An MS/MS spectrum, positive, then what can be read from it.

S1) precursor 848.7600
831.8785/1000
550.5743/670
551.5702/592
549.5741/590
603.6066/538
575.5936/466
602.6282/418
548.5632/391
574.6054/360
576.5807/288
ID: Ion formula probably C53H100NO6+. The selected precursor is its M+2 isotope peak. Eluted at 1633 s.

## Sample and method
Acquired on: LTQ Velos ETD
Study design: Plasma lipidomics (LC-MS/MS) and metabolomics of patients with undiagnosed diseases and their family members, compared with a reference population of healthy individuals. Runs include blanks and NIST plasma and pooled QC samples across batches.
Run type: pooled QC
Method: LC-MS/MS lipidomics, positive mode
Project: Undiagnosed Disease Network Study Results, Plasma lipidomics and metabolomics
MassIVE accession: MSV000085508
